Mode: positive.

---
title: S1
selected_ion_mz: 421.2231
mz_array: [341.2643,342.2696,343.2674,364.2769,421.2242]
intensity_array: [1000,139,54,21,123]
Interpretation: Likely 2-[2-(2-dodecoxyethoxy)ethoxy]ethyl hydrogen sulfate, CCCCCCCCCCCCOCCOCCOCCOS(=O)(=O)O or a close isomer (C18H38O7S, [M+Na]+). RT = 6.0 min.
Ranked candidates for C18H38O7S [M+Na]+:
2-[2-(2-dodecoxyethoxy)ethoxy]ethyl hydrogen sulfate, CCCCCCCCCCCCOCCOCCOCCOS(=O)(=O)O, p=0.72
something else, p=0.28
Annotated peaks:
341.2643: C18H38NaO4+ loss of SO3
421.2242: precursor

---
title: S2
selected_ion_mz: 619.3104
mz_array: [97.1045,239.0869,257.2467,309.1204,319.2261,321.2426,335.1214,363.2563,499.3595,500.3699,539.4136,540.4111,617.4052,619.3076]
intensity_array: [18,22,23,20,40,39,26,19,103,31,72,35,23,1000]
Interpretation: Formula: undetermined. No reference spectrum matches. RT = 6.3 min

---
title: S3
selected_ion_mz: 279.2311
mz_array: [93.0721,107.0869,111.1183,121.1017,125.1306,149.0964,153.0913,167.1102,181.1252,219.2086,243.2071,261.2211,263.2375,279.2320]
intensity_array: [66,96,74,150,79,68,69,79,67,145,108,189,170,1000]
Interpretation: The ion is C18H31O2+. RT = 6.2 min

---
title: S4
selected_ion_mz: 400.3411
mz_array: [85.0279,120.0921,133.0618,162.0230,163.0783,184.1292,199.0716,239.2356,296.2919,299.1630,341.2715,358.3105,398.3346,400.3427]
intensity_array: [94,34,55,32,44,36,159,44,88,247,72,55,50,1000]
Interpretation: The ion is C23H46NO4+. RT = 6.2 min

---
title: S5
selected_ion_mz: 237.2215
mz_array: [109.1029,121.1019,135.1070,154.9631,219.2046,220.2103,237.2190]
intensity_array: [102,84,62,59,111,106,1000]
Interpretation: Best ion formula, uncertain: C16H29O+. RT = 6.1 min

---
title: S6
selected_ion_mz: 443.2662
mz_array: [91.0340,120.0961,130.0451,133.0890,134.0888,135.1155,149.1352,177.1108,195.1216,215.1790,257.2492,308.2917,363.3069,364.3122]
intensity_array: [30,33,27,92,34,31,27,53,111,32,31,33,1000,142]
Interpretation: [M+H]+ of C20H42O8S; a weak lead is CCCCCCCCCCCCOCCOCCOCCOCCOS(=O)(=O)O or something close to it. This scan alone may not settle the call. RT = 6.1 min.
Ranked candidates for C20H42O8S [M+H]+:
CCCCCCCCCCCCOCCOCCOCCOCCOS(=O)(=O)O, p=0.64
something else, p=0.36
Annotated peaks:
177.1108: C8H17O4+
195.1216: C8H19O5+
363.3069: C20H43O5+ loss of SO3

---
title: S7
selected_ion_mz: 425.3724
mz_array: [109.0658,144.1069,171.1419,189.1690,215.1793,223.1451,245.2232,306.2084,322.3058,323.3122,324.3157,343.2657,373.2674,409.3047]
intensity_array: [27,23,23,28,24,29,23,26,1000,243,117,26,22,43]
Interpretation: Best ion formula, uncertain: C25H49N2O3+. This scan alone may not settle the call. Much of the strong signal is not assigned to this ion. RT = 6.0 min

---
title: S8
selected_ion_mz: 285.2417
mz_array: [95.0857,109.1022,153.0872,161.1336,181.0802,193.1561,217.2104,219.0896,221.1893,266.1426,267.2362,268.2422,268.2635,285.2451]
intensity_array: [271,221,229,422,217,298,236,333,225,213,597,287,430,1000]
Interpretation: Small ions: 109.1022 C8H13+, 95.0857 C7H11+. Formula: undetermined. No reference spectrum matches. RT = 6.3 min

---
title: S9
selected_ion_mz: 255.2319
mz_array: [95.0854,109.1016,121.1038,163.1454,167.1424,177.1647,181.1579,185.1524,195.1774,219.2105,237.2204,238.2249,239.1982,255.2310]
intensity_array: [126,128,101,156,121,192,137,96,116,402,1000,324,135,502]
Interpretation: Likely formula C16H30O2 ([M+H]+, ion C16H31O2+). RT = 6.0 min.
Annotated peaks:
95.0854: C7H11+ loss of C9H20O2
109.1016: C8H13+ loss of C8H18O2
167.1424: C11H19O+ loss of C5H12O
177.1647: C13H21+ loss of C3H10O2
181.1579: C12H21O+ loss of C4H10O
185.1524: C11H21O2+ loss of C5H10
219.2105: C16H27+ loss of 2 H2O
237.2204: C16H29O+ loss of H2O
239.1982: C15H27O2+ loss of CH4
255.2310: precursor

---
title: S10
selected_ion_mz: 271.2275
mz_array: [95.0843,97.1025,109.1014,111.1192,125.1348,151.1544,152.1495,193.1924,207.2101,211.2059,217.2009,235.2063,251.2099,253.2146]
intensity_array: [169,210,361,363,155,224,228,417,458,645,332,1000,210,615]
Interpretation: Best ion formula, uncertain: C16H31O3+. RT = 6.2 min.
Annotated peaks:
95.0843: C7H11+ loss of C9H20O3
109.1014: C8H13+ loss of C8H18O3
207.2101: C15H27+ loss of CH2O2 + H2O
211.2059: C14H27O+ loss of C2H4O2
235.2063: C16H27O+ loss of 2 H2O
253.2146: C16H29O2+ loss of H2O

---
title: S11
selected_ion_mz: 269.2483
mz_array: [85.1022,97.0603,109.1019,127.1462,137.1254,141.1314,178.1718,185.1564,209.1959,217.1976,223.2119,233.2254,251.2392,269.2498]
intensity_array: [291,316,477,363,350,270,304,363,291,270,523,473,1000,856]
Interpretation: Neutral losses: H2O to 251.2392. Small ions: 109.1019 C8H13+, 85.1022 C6H13+. Formula: undetermined. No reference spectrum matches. RT = 6.1 min

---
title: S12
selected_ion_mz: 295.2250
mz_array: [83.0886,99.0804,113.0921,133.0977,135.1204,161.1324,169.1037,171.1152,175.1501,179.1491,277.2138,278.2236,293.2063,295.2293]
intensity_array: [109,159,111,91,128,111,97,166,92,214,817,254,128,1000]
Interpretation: Neutral losses: H2O to 277.2138. Ranked ion formulas (unconfirmed): C18H31O3+, score 0.72. Top candidate: [M+H]+ of C18H30O3. Under C18H31O3+: main product ions: 277.2138 C18H29O2+, 161.1324 C12H17+, 99.0804 C6H11O+. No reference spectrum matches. RT = 6.1 min

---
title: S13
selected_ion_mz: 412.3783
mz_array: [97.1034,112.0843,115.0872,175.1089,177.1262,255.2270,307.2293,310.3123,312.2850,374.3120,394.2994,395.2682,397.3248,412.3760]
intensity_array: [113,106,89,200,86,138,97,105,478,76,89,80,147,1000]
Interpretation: The ion is C25H50NO3+. This scan alone may not settle the call. RT = 6.0 min

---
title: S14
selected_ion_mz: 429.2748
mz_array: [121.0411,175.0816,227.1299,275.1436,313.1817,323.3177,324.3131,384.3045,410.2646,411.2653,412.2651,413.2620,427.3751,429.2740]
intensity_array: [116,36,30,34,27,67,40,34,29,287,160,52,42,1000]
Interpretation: Best ion formula, uncertain: C25H37N2O4+. RT = 6.0 min

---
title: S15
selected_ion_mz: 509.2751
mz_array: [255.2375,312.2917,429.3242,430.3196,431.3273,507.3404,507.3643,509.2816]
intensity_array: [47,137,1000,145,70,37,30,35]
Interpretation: The ion is C22H46NaO9S+. This scan alone may not settle the call. Much of the strong signal is not assigned to this ion. RT = 6.2 min

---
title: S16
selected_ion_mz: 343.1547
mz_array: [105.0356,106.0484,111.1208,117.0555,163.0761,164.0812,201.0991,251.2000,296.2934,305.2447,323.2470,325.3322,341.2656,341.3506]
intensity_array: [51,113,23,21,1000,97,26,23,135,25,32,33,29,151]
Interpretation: Likely Di(propylene glycol) dibenzoate, CC(COCC(C)OC(=O)c1ccccc1)OC(=O)c1ccccc1 or a close isomer (C20H22O5, [M+H]+). Class: Benzene and substituted derivatives. RT = 6.1 min.
Ranked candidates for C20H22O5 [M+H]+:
Di(propylene glycol) dibenzoate, CC(COCC(C)OC(=O)c1ccccc1)OC(=O)c1ccccc1, p=0.42
2-(2-benzoyloxypropoxy)propyl benzoate, CC(COC(=O)c1ccccc1)OCC(C)OC(=O)c1ccccc1, p=0.17
2-(1-benzoyloxypropan-2-yloxy)propyl benzoate, CC(COC(=O)c1ccccc1)OC(C)COC(=O)c1ccccc1, p=0.10
3-(3-benzoyloxypropoxy)propyl benzoate, O=C(OCCCOCCCOC(=O)c1ccccc1)c1ccccc1, p=0.07
something else, p=0.24
Annotated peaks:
163.0761: C10H11O2+ loss of C10H12O3

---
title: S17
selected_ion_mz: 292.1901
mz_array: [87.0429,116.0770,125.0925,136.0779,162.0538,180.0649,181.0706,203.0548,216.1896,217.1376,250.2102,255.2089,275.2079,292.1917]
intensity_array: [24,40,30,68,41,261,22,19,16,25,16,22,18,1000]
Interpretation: Likely formula C17H25NO3 ([M+H]+, ion C17H26NO3+). RT = 6.3 min.
Ranked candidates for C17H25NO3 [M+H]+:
octyl 4-acetamidobenzoate, CCCCCCCCOC(=O)c1ccc(NC(C)=O)cc1 (in silico), p=0.14
CCCCCCCCOC(=O)c1cccc(NC(C)=O)c1 (in silico), p=0.06
something else, p=0.80
Annotated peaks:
87.0429: C4H7O2+
162.0538: C9H8NO2+ loss of C8H18O
180.0649: C9H10NO3+ loss of C8H16
292.1917: precursor

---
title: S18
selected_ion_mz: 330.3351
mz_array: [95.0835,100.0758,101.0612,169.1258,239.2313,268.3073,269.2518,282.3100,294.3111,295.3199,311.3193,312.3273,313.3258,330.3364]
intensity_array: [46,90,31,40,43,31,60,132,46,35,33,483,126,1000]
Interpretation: Best ion formula, uncertain: C20H44NO2+. RT = 6.3 min.
Annotated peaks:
100.0758: C5H10NO+
312.3273: C20H42NO+ loss of H2O
330.3364: precursor

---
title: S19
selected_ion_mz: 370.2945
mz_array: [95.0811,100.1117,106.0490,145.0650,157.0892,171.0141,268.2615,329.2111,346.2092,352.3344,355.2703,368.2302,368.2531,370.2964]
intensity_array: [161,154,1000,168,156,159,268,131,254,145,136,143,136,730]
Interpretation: The ion is C21H40NO4+. RT = 6.1 min

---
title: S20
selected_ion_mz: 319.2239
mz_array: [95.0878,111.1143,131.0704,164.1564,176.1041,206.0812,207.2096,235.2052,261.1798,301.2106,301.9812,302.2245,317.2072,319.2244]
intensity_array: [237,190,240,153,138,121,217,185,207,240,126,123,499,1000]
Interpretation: Best ion formula, uncertain: C20H31O3+. This scan alone may not settle the call. RT = 6.2 min

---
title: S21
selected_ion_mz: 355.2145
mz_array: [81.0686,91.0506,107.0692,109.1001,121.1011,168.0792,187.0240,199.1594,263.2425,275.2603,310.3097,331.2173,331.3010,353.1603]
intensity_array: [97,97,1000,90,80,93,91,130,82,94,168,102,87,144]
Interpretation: Likely 2-(2-dodecoxyethoxy)ethyl hydrogen sulfate, CCCCCCCCCCCCOCCOCCOS(=O)(=O)O or a close isomer (C16H34O6S, [M+H]+). Class: Organic sulfuric acids and derivatives. This scan alone may not settle the call. RT = 5.9 min.
Ranked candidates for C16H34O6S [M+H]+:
2-(2-dodecoxyethoxy)ethyl hydrogen sulfate, CCCCCCCCCCCCOCCOCCOS(=O)(=O)O, p=0.71
something else, p=0.29
Annotated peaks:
81.0686: C6H9+
107.0692: C4H11O3+
109.1001: C8H13+
121.1011: C9H13+

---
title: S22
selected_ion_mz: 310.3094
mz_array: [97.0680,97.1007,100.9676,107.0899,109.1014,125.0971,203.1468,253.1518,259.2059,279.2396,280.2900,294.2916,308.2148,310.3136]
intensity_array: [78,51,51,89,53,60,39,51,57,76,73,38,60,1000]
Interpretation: Small ions: 125.0971 C8H13O+, 109.1014 C8H13+, 97.1007 C7H13+. Formula: undetermined. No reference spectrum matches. RT = 6.2 min

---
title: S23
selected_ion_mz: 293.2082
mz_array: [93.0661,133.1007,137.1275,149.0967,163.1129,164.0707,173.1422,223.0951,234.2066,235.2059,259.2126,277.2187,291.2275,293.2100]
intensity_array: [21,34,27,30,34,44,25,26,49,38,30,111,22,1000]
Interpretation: The ion is C16H30NaO3+. This ion alone may not settle the call. RT = 6.2 min

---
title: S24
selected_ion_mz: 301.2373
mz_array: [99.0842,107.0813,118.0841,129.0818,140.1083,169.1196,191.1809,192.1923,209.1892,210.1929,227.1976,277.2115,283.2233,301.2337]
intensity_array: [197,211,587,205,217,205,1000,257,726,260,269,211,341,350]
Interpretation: Likely formula C17H32O4 ([M+H]+, ion C17H33O4+). Much of the strong signal is not assigned to this ion. RT = 6.1 min

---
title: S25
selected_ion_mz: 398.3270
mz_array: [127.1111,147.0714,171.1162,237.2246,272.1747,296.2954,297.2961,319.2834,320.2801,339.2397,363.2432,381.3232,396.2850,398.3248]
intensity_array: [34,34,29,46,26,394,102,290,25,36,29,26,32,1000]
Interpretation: Best ion formula, uncertain: C23H44NO4+. This scan alone may not settle the call. RT = 5.9 min.
Annotated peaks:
127.1111: C8H15O+
171.1162: C13H15+
296.2954: C19H38NO+ loss of C4H6O3
319.2834: C18H39O4+ loss of C5H5N
320.2801: C17H38NO4+ loss of C6H6
398.3248: precursor

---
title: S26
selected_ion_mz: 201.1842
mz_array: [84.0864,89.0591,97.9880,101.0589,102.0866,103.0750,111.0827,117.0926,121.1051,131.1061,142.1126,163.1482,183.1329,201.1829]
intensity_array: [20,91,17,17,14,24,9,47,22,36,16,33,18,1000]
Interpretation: Likely formula C12H24O2 ([M+H]+, ion C12H25O2+). RT = 6.3 min

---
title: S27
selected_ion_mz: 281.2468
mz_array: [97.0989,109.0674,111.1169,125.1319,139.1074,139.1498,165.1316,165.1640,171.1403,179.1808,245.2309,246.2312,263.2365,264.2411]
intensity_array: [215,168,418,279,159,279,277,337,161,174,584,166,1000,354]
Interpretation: The ion is C18H33O2+. RT = 6.1 min

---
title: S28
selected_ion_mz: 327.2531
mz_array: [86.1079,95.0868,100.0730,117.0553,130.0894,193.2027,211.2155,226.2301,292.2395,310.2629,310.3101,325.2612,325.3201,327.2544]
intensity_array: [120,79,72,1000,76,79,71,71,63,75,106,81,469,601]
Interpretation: Likely formula C19H34O4 ([M+H]+, ion C19H35O4+). This scan alone may not settle the call. RT = 5.9 min.
Annotated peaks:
117.0553: C5H9O3+
327.2544: precursor

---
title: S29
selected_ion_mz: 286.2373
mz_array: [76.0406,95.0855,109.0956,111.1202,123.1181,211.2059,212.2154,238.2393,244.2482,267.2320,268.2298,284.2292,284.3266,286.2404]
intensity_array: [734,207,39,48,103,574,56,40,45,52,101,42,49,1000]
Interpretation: Neutral losses: C2H5NO2 to 211.2059. Small ions: 95.0855 C7H11+. Formula: undetermined. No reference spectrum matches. RT = 6.1 min

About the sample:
Sample origin: Homo sapiens
Instrument: maXis
Preparation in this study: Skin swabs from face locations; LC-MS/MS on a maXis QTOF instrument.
Sample metadata: material: facial skin swab; treatment: Colgate facial cleanser; time: day 14, 0 hours after use
Study: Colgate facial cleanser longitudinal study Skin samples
Tags: Facial cleanser, skin, temporal
Repository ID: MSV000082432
